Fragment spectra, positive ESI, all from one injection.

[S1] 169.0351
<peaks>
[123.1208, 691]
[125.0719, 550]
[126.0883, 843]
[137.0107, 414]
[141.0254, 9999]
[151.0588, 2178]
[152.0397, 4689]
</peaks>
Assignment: Ion formula probably C5H5N4O3+. This scan alone may not settle the call. Some main peaks are unassigned, so the spectrum may be mixed. RT = 3.2 min

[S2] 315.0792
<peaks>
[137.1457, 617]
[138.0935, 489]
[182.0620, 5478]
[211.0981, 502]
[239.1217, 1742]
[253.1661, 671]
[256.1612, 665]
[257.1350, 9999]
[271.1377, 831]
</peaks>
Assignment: Ion formula probably C10H16N2NaO8+. This scan alone may not settle the call. Some main peaks are unassigned, so the spectrum may be mixed. RT = 3.2 min

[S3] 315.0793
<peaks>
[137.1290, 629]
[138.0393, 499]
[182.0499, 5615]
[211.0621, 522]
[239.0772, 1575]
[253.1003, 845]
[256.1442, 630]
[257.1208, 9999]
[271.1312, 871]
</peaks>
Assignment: Ion formula probably C10H16N2NaO8+. This scan alone may not settle the call. Some main peaks are unassigned, so the spectrum may be mixed. RT = 3.2 min

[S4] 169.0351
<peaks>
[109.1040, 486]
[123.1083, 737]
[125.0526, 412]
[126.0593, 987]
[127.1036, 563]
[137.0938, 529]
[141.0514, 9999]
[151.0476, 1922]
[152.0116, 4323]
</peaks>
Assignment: Ion formula probably C5H5N4O3+. This scan alone may not settle the call. Some main peaks are unassigned, so the spectrum may be mixed. RT = 3.2 min

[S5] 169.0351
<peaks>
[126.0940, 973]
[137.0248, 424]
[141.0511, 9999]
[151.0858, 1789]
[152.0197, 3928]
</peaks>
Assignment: Ion formula C5H5N4O3+; adduct and structure open. This scan alone may not settle the call. Some main peaks are unassigned, so the spectrum may be mixed. RT = 3.2 min

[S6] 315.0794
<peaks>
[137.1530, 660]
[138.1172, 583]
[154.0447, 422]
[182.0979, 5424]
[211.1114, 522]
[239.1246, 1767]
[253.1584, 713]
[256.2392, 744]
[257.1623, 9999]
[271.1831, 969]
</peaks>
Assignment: Ion formula probably C10H16N2NaO8+. This scan alone may not settle the call. Some main peaks are unassigned, so the spectrum may be mixed. RT = 3.2 min

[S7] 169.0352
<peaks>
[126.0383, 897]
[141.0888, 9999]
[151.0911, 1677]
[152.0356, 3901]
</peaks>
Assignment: Ion formula C5H5N4O3+; adduct and structure open. This scan alone may not settle the call. Some main peaks are unassigned, so the spectrum may be mixed. RT = 3.2 min

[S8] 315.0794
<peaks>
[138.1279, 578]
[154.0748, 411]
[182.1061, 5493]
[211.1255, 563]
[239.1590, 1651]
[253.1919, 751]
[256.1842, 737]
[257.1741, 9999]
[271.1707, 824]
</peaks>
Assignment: Ion formula probably C10H16N2NaO8+. This scan alone may not settle the call. Some main peaks are unassigned, so the spectrum may be mixed. RT = 3.2 min

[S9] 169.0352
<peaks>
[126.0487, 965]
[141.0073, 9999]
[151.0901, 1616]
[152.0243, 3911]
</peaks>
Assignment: Ion formula probably C5H5N4O3+. This scan alone may not settle the call. Some main peaks are unassigned, so the spectrum may be mixed. RT = 3.2 min

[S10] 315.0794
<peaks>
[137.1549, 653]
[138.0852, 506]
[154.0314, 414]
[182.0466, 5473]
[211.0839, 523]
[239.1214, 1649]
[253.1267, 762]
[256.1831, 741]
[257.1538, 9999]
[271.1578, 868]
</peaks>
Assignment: Ion formula C10H16N2NaO8+; adduct and structure open. This scan alone may not settle the call. Some main peaks are unassigned, so the spectrum may be mixed. RT = 3.2 min

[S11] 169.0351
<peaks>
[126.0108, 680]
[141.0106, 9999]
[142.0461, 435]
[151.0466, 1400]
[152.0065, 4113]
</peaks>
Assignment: Ion formula probably C5H5N4O3+. This scan alone may not settle the call. Some main peaks are unassigned, so the spectrum may be mixed. RT = 3.2 min

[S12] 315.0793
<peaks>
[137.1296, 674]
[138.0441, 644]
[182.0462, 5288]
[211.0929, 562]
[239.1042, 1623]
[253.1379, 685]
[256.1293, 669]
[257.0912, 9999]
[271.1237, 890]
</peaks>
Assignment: Ion formula C10H16N2NaO8+; adduct and structure open. This scan alone may not settle the call. Some main peaks are unassigned, so the spectrum may be mixed. RT = 3.2 min

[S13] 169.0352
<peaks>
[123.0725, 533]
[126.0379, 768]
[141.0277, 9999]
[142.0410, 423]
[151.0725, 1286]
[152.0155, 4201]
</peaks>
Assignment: Ion formula C5H5N4O3+; adduct and structure open. This scan alone may not settle the call. Some main peaks are unassigned, so the spectrum may be mixed. RT = 3.3 min

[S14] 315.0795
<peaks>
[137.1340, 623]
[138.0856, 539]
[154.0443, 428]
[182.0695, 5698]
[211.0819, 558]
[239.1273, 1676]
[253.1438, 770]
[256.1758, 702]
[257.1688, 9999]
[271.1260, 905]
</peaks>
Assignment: Ion formula C10H16N2NaO8+; adduct and structure open. This scan alone may not settle the call. Some main peaks are unassigned, so the spectrum may be mixed. RT = 3.3 min

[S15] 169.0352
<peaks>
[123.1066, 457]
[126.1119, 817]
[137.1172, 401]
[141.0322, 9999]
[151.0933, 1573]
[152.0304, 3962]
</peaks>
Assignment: Ion formula probably C5H5N4O3+. This scan alone may not settle the call. Some main peaks are unassigned, so the spectrum may be mixed. RT = 3.3 min

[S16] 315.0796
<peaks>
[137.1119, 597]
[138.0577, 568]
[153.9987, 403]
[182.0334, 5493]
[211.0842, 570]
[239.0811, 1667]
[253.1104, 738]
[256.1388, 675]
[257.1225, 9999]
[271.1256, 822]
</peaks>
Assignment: Ion formula probably C10H16N2NaO8+. This scan alone may not settle the call. Some main peaks are unassigned, so the spectrum may be mixed. RT = 3.3 min

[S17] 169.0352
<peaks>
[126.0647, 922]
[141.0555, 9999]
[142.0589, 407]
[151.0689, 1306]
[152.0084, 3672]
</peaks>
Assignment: Precursor loses NH3 to 152.0084. Ion formula C5H5N4O3+; adduct and structure open. This scan alone may not settle the call. Some main peaks are unassigned, so the spectrum may be mixed. RT = 3.3 min

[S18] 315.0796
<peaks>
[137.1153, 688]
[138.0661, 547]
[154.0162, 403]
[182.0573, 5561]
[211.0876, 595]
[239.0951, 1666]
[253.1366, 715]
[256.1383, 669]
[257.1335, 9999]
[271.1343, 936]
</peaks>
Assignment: Ion formula probably C10H16N2NaO8+. This scan alone may not settle the call. Some main peaks are unassigned, so the spectrum may be mixed. RT = 3.3 min

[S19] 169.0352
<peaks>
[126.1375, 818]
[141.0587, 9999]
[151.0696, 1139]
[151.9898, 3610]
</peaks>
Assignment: Ion formula C5H5N4O3+; adduct and structure open. This scan alone may not settle the call. Some main peaks are unassigned, so the spectrum may be mixed. RT = 3.3 min

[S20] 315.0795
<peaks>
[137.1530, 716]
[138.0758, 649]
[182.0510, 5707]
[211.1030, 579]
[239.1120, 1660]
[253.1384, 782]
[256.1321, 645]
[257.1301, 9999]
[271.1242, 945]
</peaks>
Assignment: Ion formula C10H16N2NaO8+; adduct and structure open. This scan alone may not settle the call. Some main peaks are unassigned, so the spectrum may be mixed. RT = 3.3 min

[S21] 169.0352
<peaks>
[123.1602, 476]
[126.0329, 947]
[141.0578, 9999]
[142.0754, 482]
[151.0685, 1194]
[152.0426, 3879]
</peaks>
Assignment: Ion formula C5H5N4O3+; adduct and structure open. This scan alone may not settle the call. Some main peaks are unassigned, so the spectrum may be mixed. RT = 3.3 min

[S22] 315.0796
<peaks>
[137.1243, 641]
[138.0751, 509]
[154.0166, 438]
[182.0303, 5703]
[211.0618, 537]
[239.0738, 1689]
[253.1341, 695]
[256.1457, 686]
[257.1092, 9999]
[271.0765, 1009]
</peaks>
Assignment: Ion formula C10H16N2NaO8+; adduct and structure open. This scan alone may not settle the call. Some main peaks are unassigned, so the spectrum may be mixed. RT = 3.3 min

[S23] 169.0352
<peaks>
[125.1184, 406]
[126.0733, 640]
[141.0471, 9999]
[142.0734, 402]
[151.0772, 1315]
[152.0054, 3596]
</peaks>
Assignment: Ion formula probably C5H5N4O3+. This scan alone may not settle the call. Some main peaks are unassigned, so the spectrum may be mixed. RT = 3.3 min

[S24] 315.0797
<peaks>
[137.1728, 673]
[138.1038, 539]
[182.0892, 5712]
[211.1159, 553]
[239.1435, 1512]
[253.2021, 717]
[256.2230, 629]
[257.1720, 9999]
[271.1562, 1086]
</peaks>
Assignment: Ion formula C10H16N2NaO8+; adduct and structure open. This scan alone may not settle the call. Some main peaks are unassigned, so the spectrum may be mixed. RT = 3.3 min

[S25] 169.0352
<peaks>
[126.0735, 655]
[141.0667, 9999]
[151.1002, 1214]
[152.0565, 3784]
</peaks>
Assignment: Ion formula probably C5H5N4O3+. This scan alone may not settle the call. Some main peaks are unassigned, so the spectrum may be mixed. RT = 3.4 min

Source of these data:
Sample origin: Homo sapiens
Instrument: LTQ Orbitrap Velos (Thermo Scientific)
Material: maternal plasma
Data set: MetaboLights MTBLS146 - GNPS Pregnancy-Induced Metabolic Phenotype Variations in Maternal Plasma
